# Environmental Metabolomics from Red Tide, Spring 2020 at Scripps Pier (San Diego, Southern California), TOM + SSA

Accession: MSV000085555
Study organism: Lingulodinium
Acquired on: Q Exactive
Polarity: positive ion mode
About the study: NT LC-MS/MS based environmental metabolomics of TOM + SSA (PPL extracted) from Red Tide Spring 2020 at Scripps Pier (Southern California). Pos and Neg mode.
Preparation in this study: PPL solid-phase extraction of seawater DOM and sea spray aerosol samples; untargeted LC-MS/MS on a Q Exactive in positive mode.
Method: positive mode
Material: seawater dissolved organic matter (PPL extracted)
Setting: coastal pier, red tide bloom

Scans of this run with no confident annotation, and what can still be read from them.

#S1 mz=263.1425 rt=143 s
++++ (above 60% of base peak): m/z 86.0970 [C5H12N+]
++ (5-25%): m/z 150.0583 [C5H12NO2S+], 263.1403 [C11H23N2O3S+ precursor]
+ (below 5%): m/z 104.0532, 133.0319
Which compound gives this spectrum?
C11H23N2O3S+; most likely C11H22N2O3S as [M+H]+. No structure assigned.
Possible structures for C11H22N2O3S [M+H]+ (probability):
Leu-met, CSCCC(NC(=O)C(N)CC(C)C)C(=O)O, p=0.17
H-Ile-Met-OH, CCC(C)C(N)C(=O)NC(CCSC)C(=O)O, p=0.07
none of these, p=0.76

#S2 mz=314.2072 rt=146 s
++++ (above 60% of base peak): m/z 215.1390 [C10H19N2O3+]
+++ (25-60%): m/z 169.1335 [C9H17N2O+]
++ (5-25%): m/z 84.0813 [C5H10N+], 86.0970 [C5H12N+], 116.0708 [C5H10NO2+], 129.1023, 171.1491 [C9H19N2O+], 197.1285 [C10H17N2O2+], 314.2073 [C15H28N3O4+ precursor]
+ (below 5%): m/z 199.1441 [C10H19N2O2+]
Annotation?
[M+H]+ of C15H27N3O4; a weak lead is Val-Pro-Val, CC(C)C(N)C(=O)N1CCCC1C(=O)NC(C(=O)O)C(C)C or something close to it.
Possible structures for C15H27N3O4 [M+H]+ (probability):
Val-Pro-Val, CC(C)C(N)C(=O)N1CCCC1C(=O)NC(C(=O)O)C(C)C, p=0.69
none of these, p=0.31

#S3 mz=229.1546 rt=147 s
++++ (above 60% of base peak): m/z 116.0708 [C5H10NO2+]
+++ (25-60%): m/z 86.0969 [C5H12N+]
++ (5-25%): m/z 229.1545 [C11H21N2O3+ precursor]
+ (below 5%): m/z 129.1023
Annotation?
[M+H]+ of C11H20N2O3; a weak lead is H-Ile-Pro-OH, CCC(C)C(N)C(=O)N1CCCC1C(=O)O or something close to it.
Possible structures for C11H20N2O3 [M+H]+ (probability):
H-Ile-Pro-OH, CCC(C)C(N)C(=O)N1CCCC1C(=O)O, p=0.18
Leucylproline, CC(C)CC(N)C(=O)N1CCCC1C(=O)O, p=0.14
none of these, p=0.68

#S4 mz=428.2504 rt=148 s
++++ (above 60% of base peak): m/z 169.0972 [C8H13N2O2+]
+++ (25-60%): m/z 84.0814 [C5H10N+], 86.0970 [C5H12N+], 129.1023, 141.1022 [C7H13N2O+], 187.1078 [C8H15N2O3+], 226.1186 [C10H16N3O3+], 282.1811 [C14H24N3O3+], 428.2503 [C19H34N5O6+ precursor]
++ (5-25%): m/z 185.1285 [C9H17N2O2+]
Identity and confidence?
Ion formula probably C19H34N5O6+.

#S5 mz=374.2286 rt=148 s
++++ (above 60% of base peak): m/z 86.0970 [C5H12N+]
+++ (25-60%): m/z 199.1805 [C11H23N2O+]
++ (5-25%): m/z 84.0814 [C5H10N+], 129.1023, 148.0605 [C5H10NO4+], 227.1753 [C12H23N2O2+], 261.1441 [C11H21N2O5+]
+ (below 5%): m/z 84.0450 [C4H6NO+], 130.0500 [C5H8NO3+], 147.0764
Annotation?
[M+H]+ of C17H31N3O6; a weak lead is Ile-Ile-Glu, CCC(C)C(N)C(=O)NC(C(=O)NC(CCC(=O)O)C(=O)O)C(C)CC or something close to it.
Possible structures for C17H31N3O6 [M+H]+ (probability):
Ile-Ile-Glu, CCC(C)C(N)C(=O)NC(C(=O)NC(CCC(=O)O)C(=O)O)C(C)CC, p=0.16
Leu-Leu-Glu, CC(C)CC(N)C(=O)NC(CC(C)C)C(=O)NC(CCC(=O)O)C(=O)O, p=0.10
Ile-Leu-Glu, CCC(C)C(N)C(=O)NC(CC(C)C)C(=O)NC(CCC(=O)O)C(=O)O, p=0.07
Leu-Ile-Glu, CCC(C)C(NC(=O)C(N)CC(C)C)C(=O)NC(CCC(=O)O)C(=O)O, p=0.05
none of these, p=0.62

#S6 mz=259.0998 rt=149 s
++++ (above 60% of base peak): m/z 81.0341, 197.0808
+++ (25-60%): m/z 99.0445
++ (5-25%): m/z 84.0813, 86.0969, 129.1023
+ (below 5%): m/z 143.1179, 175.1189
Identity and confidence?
Fragments with one fitting formula: 99.0445 C5H7O2+, 81.0341 C5H5O+. No confident formula. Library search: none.

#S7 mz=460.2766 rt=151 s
++++ (above 60% of base peak): m/z 86.0969 [C5H12N+], 147.0764 [C5H11N2O3+], 173.1284 [C8H17N2O2+], 201.1233 [C9H17N2O3+]
+++ (25-60%): m/z 129.1023, 143.1179 [C7H15N2O+], 171.1128 [C8H15N2O2+], 187.1440 [C9H19N2O2+], 215.1389 [C10H19N2O3+], 246.1447 [C10H20N3O4+]
What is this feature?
C20H38N5O7+; most likely C20H37N5O7 as [M+H]+. No structure assigned. A better scan would help confirm this.

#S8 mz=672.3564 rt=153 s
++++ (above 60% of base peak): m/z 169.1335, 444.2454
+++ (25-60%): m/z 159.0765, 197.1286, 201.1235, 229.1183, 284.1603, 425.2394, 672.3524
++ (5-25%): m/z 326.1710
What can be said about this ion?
Fragments with one fitting formula: 169.1335 C9H17N2O+, 159.0765 C6H11N2O3+. No confident formula. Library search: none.

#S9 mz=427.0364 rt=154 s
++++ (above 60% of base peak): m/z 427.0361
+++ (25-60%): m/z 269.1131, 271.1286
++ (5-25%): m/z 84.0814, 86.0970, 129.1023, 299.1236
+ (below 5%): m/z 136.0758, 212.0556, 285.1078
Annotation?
Fragments with one fitting formula: 136.0758 C8H10NO+, 86.0970 C5H12N+, 84.0814 C5H10N+. No confident formula. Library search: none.

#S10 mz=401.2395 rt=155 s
++++ (above 60% of base peak): m/z 86.0970 [C5H12N+], 187.1078 [C8H15N2O3+]
+++ (25-60%): m/z 187.1437 [C9H19N2O2+]
++ (5-25%): m/z 84.0814 [C5H10N+], 129.1024, 171.1128 [C8H15N2O2+], 183.1493 [C10H19N2O+], 199.1077 [C9H15N2O3+], 217.1182 [C9H17N2O4+], 401.2381 [C18H33N4O6+ precursor]
Best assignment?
C18H33N4O6+; most likely C18H32N4O6 as [M+H]+. No structure assigned.

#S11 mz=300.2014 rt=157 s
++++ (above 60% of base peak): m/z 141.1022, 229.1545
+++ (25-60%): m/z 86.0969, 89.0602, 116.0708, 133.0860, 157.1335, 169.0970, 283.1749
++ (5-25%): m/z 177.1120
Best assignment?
The ion is C12H30NO7+. Much of the strong signal is not assigned to this ion.

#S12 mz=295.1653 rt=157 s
++++ (above 60% of base peak): m/z 86.0970 [C5H12N+]
+++ (25-60%): m/z 136.0757 [C8H10NO+]
++ (5-25%): m/z 165.0546 [C9H9O3+], 182.0811 [C9H12NO3+], 295.1649 [C15H23N2O4+ precursor]
+ (below 5%): m/z 84.0814, 120.0809, 129.1024
Identity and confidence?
[M+H]+ of C15H22N2O4; a weak lead is H-Leu-Tyr-OH, CC(C)CC(N)C(=O)NC(Cc1ccc(O)cc1)C(=O)O or something close to it.
Possible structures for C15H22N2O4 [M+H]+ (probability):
H-Leu-Tyr-OH, CC(C)CC(N)C(=O)NC(Cc1ccc(O)cc1)C(=O)O, p=0.64
Ile-Tyr, CCC(C)C(N)C(=O)NC(Cc1ccc(O)cc1)C(=O)O, p=0.11
none of these, p=0.25

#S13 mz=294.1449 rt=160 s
++++ (above 60% of base peak): m/z 120.0810, 166.0862 [C9H12NO2+]
+++ (25-60%): m/z 101.0713 [C4H9N2O+]
++ (5-25%): m/z 84.0813 [C5H10N+], 86.0969 [C5H12N+], 129.0659 [C5H9N2O2+], 129.1023
+ (below 5%): m/z 84.0449, 131.0492, 173.1284
Best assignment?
Likely Ala-Gly-Phe, CC(N)C(=O)NCC(=O)NC(Cc1ccccc1)C(=O)O or a close isomer (C14H19N3O4, [M+H]+).
Possible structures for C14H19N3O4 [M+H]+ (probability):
Ala-Gly-Phe, CC(N)C(=O)NCC(=O)NC(Cc1ccccc1)C(=O)O, p=0.75
none of these, p=0.25

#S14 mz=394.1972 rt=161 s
++++ (above 60% of base peak): m/z 120.0810
+++ (25-60%): m/z 219.1492 [C13H19N2O+]
++ (5-25%): m/z 84.0450 [C4H6NO+], 84.0814 [C5H10N+], 86.0970 [C5H12N+], 129.1023, 130.0500 [C5H8NO3+], 148.0604 [C5H10NO4+], 247.1461, 295.1286 [C14H19N2O5+]
What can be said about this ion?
Likely Val-Phe-Glu, CC(C)C(N)C(=O)NC(Cc1ccccc1)C(=O)NC(CCC(=O)O)C(=O)O or a close isomer (C19H27N3O6, [M+H]+). Likely class: Polypeptides.
Possible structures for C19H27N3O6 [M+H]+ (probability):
Val-Phe-Glu, CC(C)C(N)C(=O)NC(Cc1ccccc1)C(=O)NC(CCC(=O)O)C(=O)O, p=0.70
Phe-Val-Glu, CC(C)C(NC(=O)C(N)Cc1ccccc1)C(=O)NC(CCC(=O)O)C(=O)O, p=0.04
none of these, p=0.26

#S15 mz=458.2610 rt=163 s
++++ (above 60% of base peak): m/z 86.0970 [C5H12N+], 141.1022 [C7H13N2O+]
+++ (25-60%): m/z 84.0450 [C4H6NO+], 84.0814 [C5H10N+], 129.1024, 155.0815 [C7H11N2O2+], 169.0972 [C8H13N2O2+], 187.1441 [C9H19N2O2+], 270.1448 [C12H20N3O4+], 458.2596 [C20H36N5O7+ precursor]
Identity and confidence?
C20H36N5O7+; most likely C20H35N5O7 as [M+H]+. No structure assigned.
